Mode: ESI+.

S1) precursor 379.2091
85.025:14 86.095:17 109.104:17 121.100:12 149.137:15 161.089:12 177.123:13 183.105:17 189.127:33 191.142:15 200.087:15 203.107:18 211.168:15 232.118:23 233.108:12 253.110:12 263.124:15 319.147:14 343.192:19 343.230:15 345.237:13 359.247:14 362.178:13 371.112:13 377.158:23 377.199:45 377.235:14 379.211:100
Fragments with one fitting formula: 86.095 C5H12N+. Often a marker: 86.095 (leucine or isoleucine immonium); isomers are possible. No confident formula. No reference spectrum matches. Observed at 216 s.

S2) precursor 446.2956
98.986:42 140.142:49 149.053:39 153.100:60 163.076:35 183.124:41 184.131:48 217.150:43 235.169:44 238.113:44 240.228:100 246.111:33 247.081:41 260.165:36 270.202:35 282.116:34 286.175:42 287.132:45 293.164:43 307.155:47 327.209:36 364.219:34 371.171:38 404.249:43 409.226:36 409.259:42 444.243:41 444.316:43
Neutral losses: C3H6 to 404.249. No confident formula. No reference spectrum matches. Observed at 277 s.

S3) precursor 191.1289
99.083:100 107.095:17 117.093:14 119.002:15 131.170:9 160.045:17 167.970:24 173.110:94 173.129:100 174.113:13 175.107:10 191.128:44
Ion formula C9H19O4+; adduct and structure open. This scan alone may not settle the call. Much of the strong signal is not assigned to this ion. Observed at 195 s.

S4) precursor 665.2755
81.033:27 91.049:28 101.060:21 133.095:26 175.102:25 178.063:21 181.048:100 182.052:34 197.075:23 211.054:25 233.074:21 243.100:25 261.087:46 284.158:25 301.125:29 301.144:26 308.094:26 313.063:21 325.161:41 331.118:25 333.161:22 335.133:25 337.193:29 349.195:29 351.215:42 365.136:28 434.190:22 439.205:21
Ranked ion formulas (unconfirmed): C28H45N2O16+ (score 0.23, explains 91%). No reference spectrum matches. Observed at 224 s.

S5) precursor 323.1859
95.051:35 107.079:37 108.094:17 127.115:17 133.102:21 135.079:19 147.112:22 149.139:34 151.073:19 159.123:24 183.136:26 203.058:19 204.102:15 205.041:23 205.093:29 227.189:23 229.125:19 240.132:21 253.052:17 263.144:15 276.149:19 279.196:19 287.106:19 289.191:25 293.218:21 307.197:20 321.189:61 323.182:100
Best ion formula, uncertain: C18H27O5+. The call may need more than this one scan. Much of the strong signal is not assigned to this ion. Observed at 228 s.

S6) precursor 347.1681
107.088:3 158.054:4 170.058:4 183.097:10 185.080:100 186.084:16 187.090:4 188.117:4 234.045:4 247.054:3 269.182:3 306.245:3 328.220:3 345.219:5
Best ion formula, uncertain: C14H28NaO8+. This scan alone may not settle the call. Confidence 0.73. Observed at 105 s.
Annotated peaks: 185.080 C9H13O4+

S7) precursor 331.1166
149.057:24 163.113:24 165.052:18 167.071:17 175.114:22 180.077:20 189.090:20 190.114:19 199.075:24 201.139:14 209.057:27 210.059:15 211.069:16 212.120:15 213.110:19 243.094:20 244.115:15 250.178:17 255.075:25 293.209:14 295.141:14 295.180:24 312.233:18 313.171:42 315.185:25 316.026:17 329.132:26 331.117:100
Best ion formula, uncertain: C18H19O6+. This scan alone may not settle the call. Much of the strong signal is not assigned to this ion. Observed at 216 s.

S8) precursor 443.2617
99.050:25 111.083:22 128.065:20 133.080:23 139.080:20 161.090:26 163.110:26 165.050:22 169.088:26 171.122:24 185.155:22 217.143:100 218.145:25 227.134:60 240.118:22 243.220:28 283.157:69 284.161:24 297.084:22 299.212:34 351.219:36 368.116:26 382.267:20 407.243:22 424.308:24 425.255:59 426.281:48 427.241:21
Neutral losses: 2 H2O to 407.243. No confident formula. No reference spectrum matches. Observed at 273 s.

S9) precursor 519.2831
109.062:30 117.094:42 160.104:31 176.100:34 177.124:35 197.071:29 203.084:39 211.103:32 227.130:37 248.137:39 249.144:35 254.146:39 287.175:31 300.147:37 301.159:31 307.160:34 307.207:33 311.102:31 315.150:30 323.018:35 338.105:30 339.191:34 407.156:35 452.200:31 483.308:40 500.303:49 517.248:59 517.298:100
Best ion formula, uncertain: C25H43O11+. This scan alone may not settle the call. Much of the strong signal is not assigned to this ion. Observed at 228 s.

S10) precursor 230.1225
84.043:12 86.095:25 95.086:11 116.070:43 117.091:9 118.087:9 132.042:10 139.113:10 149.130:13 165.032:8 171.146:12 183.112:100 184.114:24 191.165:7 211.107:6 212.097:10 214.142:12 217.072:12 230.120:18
Best ion formula, uncertain: C10H17N2O4+. The selected precursor is its M+1 isotope peak. Confidence 0.62. Observed at 86 s.

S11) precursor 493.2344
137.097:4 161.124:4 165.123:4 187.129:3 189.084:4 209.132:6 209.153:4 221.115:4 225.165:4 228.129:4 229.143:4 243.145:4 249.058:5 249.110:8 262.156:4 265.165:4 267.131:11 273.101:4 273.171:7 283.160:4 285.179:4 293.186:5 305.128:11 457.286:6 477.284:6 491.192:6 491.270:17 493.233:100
Fragments with one fitting formula: 165.123 C6H17N2O3+, 137.097 C9H13O+. No confident formula. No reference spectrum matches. Observed at 281 s.

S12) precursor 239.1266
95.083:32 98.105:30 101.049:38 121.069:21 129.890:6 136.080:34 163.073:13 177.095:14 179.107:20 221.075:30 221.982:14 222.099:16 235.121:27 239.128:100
Best ion formula, uncertain: C13H19O4+. The call may need more than this one scan. Much of the strong signal is not assigned to this ion. Observed at 99 s.

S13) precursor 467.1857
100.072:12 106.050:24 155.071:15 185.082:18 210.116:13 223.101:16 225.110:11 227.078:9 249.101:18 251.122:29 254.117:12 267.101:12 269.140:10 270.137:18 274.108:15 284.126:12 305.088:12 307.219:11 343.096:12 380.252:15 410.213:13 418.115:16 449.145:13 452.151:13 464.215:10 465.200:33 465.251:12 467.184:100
Best ion formula, uncertain: C21H32NaO10+. This ion alone may not settle the call. Much of the strong signal is not assigned to this ion. Observed at 126 s.

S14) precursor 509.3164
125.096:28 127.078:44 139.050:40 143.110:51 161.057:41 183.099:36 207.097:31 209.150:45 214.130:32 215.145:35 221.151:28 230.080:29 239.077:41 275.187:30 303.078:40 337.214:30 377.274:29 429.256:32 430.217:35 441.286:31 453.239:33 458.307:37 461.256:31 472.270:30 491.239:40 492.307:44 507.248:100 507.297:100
Neutral losses: C5H8O4 to 377.274. No confident formula. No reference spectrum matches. Observed at 272 s.

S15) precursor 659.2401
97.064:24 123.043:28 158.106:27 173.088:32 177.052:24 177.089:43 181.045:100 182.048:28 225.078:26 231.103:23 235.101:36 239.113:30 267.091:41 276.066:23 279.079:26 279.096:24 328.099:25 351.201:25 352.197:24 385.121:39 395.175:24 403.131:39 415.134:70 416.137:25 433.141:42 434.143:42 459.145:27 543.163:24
Ranked ion formulas (unconfirmed): C36H39N2O8S+ (score 0.15, explains 100%). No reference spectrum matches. Observed at 225 s.

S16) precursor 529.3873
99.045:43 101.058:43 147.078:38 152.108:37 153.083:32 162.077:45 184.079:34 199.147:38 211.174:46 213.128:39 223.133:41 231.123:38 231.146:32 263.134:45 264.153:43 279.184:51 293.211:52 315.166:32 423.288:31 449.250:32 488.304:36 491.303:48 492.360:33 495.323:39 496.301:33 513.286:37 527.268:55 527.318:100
Best ion formula, uncertain: C33H53O5+. Much of the strong signal is not assigned to this ion. Observed at 287 s.

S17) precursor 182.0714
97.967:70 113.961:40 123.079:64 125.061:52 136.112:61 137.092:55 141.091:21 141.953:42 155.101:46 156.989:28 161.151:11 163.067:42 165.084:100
No confident formula. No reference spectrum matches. Observed at 113 s.

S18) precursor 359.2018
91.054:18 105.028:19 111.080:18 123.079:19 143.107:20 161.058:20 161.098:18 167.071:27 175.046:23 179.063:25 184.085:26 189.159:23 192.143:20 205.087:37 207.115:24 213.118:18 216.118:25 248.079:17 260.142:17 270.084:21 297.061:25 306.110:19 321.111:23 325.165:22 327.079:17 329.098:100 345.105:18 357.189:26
Fragments with one fitting formula: 143.107 C8H15O2+, 91.054 C7H7+. Often a marker: 91.054 (benzyl or tropylium); isomers are possible. No confident formula. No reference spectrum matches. Observed at 227 s.

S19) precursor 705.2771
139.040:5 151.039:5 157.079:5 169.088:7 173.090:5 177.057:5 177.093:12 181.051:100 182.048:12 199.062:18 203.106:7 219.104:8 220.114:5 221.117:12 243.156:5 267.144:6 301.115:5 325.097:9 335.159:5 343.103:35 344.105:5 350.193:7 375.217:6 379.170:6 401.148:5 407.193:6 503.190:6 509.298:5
Likely formula C35H44O15 ([M+H]+, ion C35H45O15+). This scan alone may not settle the call. Confidence 0.88. Observed at 209 s.
Annotated peaks: 151.039 C8H7O3+; 181.051 C9H9O4+; 203.106 C13H15O2+; 221.117 C13H17O3+; 267.144 C11H23O7+; 343.103 C15H19O9+; 375.217 C22H31O5+; 379.170 C27H23O2+; 407.193 C18H31O10+; 503.190 C26H31O10+
Ranked candidates for C35H44O15 [M+H]+: COc1cc(CC(CO)C(CO)Cc2ccc(OC3OC(COC(=O)c4cc(OC)c(O)c(OC)c4)C(O)C(O)C3O)c(OC)c2)ccc1O (in silico), p=13%; not listed, p=87%

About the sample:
Organism: Homo sapiens
MS platform: maXis
Preparation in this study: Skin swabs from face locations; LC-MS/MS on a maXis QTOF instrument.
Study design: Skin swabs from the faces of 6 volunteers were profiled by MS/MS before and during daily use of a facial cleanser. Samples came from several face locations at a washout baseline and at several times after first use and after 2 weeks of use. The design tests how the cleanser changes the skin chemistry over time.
Time: day 1, 8 hours after first use
Material: facial skin swab
Treatment: Colgate facial cleanser
Data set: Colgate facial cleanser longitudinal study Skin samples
